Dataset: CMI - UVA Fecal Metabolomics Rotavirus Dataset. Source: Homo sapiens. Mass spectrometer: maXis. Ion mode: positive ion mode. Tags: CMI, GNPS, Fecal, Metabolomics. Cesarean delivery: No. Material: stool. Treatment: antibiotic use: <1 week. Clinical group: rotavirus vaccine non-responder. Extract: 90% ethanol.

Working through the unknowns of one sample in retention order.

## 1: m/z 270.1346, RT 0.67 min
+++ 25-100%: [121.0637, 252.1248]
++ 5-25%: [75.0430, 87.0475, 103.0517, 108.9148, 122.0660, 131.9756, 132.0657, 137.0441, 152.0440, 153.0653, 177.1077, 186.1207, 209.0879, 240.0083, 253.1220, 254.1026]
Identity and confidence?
Ion formula probably C13H20NO5+.

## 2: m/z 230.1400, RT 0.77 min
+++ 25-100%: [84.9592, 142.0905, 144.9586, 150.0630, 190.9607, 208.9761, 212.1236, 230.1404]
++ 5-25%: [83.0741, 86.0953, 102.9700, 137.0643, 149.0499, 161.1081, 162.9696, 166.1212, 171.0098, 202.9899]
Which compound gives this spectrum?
Ion formula probably C11H20NO4+. This scan alone may not settle the call. Some main peaks are unassigned, so the spectrum may be mixed.

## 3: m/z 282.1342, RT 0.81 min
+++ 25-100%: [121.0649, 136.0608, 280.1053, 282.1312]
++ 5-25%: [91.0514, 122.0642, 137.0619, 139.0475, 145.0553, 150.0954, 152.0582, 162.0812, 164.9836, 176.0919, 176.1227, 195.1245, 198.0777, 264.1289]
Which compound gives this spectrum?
Low-mass fragments fit 121.0649 C8H9O+.

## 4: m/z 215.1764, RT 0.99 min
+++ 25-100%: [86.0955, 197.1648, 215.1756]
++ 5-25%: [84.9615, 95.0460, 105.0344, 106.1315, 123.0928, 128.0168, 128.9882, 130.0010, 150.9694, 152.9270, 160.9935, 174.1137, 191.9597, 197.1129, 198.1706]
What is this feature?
Neutral losses: H2O to 197.1648.

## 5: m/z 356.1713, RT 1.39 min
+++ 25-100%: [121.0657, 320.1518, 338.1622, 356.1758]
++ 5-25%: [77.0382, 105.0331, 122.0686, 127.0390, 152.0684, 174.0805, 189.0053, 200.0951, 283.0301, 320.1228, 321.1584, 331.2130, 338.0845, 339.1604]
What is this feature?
Ion formula probably C17H26NO7+.

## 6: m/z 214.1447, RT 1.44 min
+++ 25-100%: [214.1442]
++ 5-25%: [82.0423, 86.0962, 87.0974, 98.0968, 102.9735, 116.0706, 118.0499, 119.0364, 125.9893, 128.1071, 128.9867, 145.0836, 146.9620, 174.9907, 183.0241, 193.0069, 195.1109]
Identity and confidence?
Likely formula C11H19NO3 ([M+H]+, ion C11H20NO3+).

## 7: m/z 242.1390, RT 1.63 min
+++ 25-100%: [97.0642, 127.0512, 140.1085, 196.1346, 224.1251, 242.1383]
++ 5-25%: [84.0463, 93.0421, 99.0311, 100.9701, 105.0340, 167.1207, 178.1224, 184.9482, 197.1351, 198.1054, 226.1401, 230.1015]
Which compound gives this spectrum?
Ion formula probably C12H20NO4+. Some main peaks are unassigned, so the spectrum may be mixed.

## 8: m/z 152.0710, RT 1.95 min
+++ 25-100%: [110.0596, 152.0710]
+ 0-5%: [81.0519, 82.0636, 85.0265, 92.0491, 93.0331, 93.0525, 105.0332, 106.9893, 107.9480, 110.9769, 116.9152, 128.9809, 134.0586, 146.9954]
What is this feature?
Neutral losses: C2H2O to 110.0596. Low-mass fragments fit 92.0491 C6H6N+.
